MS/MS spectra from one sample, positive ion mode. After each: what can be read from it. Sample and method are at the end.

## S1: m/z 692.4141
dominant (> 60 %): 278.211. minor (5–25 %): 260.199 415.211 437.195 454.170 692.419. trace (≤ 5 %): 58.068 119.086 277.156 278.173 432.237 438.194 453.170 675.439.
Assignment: Formula candidates: C41H58NO8+ (score 0.40, explains 75%). Retention 0.6 min.

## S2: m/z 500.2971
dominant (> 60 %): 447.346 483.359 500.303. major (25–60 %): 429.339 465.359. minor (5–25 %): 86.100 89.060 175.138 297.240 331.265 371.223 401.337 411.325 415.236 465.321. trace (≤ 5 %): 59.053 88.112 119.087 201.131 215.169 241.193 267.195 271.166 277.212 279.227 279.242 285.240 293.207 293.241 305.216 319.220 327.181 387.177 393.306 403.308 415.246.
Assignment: Fragments with one fitting formula: 119.087 C9H11+, 89.060 C4H9O2+. Retention 0.6 min.

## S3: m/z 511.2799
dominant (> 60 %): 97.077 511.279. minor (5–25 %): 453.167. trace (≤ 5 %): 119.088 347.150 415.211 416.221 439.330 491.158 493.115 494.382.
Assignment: Fragments with one fitting formula: 97.077 C5H9N2+. Formula candidates: C29H39N2O6+ (score 0.13, explains 51%). Retention 0.6 min.

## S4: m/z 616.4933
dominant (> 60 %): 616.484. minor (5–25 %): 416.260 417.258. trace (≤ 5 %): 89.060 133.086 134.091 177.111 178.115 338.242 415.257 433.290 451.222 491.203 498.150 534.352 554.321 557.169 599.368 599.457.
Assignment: Fragments with one fitting formula: 133.086 C6H13O3+, 89.060 C4H9O2+. Possible markers: 133.086 (polyethylene glycol unit). Retention 2.0 min.

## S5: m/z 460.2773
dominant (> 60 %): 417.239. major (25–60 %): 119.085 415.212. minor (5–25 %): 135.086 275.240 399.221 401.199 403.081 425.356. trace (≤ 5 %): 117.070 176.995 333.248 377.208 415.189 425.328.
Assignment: Fragments with one fitting formula: 119.085 C9H11+. Formula candidates: C21H44NNaO6P+ (score 0.10, explains 51%). Retention 2.0 min.

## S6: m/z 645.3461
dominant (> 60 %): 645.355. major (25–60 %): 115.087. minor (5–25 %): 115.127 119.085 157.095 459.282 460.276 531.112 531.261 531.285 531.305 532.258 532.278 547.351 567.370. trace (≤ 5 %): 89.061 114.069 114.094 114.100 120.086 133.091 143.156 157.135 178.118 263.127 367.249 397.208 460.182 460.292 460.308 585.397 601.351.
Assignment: Fragments with one fitting formula: 119.085 C9H11+, 115.087 C5H11N2O+. Retention 2.1 min.

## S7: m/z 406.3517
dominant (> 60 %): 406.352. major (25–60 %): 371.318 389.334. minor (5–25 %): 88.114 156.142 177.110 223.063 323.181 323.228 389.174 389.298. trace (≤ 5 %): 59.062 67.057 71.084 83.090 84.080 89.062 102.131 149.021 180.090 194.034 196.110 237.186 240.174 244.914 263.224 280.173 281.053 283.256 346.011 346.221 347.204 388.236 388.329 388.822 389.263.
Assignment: Best ion formula, uncertain: C22H48NO5+. This ion alone may not settle the call. Retention 2.8 min.

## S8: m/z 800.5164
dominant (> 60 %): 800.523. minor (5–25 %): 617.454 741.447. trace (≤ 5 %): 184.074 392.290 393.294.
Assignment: Neutral losses: C3H9N to 741.447. A weak lead: PC 36:6, C44H76NO8P, [M+Na]+. Retention 5.2 min.

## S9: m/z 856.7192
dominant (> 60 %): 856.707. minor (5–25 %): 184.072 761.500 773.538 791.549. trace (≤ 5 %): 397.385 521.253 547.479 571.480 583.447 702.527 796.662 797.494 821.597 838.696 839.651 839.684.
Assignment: Peaks explained: 796.662 C47H91NO6P+, 397.385 C29H49+. Best ion formula, uncertain: C50H99NO7P+. Retention 8.7 min.

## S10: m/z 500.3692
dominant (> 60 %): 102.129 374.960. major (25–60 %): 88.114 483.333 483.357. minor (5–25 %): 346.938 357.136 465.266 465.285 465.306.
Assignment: Best ion formula, uncertain: C29H51NNaO4+. This ion alone may not settle the call. Retention 9.0 min.

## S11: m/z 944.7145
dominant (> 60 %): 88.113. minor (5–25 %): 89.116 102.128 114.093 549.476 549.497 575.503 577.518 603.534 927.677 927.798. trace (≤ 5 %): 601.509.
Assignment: Fragments with one fitting formula: 102.128 C6H16N+, 88.113 C5H14N+. Retention 10.3 min.

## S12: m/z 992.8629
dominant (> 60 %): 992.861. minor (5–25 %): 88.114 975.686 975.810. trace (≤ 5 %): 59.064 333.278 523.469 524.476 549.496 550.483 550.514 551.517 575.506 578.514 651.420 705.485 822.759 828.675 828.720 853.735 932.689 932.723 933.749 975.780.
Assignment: Fragments: 578.514 C36H68NO4+, 550.483 C34H64NO4+. Best ion formula, uncertain: C64H114NO6+. Retention 10.3 min.

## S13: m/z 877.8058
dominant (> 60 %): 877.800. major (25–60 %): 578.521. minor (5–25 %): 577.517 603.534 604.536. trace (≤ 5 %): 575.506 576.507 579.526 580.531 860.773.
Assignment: Best ion formula, uncertain: C55H106NO6+. What was isolated is the M+1 isotope of that ion. Retention 11.9 min.

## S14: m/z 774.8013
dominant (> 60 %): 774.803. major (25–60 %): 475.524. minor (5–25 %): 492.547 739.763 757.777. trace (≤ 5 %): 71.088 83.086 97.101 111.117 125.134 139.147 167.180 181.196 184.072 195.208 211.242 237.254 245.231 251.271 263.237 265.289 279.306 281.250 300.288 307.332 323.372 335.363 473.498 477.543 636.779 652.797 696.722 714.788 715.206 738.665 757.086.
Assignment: Neutral losses: NH3 to 757.777. Fragments with one fitting formula: 97.101 C7H13+. Retention 12.0 min.

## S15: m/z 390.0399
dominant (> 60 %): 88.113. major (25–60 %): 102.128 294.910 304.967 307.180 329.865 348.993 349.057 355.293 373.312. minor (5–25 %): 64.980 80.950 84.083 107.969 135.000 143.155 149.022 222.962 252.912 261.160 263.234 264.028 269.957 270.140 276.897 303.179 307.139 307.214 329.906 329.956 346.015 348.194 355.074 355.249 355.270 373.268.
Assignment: Fragments with one fitting formula: 143.155 C8H19N2+, 102.128 C6H16N+, 88.113 C5H14N+. Retention 13.3 min.

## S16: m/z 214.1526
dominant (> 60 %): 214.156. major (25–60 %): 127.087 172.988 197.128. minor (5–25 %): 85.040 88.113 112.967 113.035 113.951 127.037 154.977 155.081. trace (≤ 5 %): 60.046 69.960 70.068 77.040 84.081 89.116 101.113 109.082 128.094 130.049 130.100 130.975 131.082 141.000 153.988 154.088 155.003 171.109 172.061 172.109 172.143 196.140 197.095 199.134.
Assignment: Neutral losses: NH3 to 197.128. Fragments with one fitting formula: 88.113 C5H14N+. Retention 13.3 min.

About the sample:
Organism: Homo sapiens
Run details: material: plasma; method: reversed-phase LC-MS, positive mode, QTOF; treatment: rest; clinical group: healthy control
Data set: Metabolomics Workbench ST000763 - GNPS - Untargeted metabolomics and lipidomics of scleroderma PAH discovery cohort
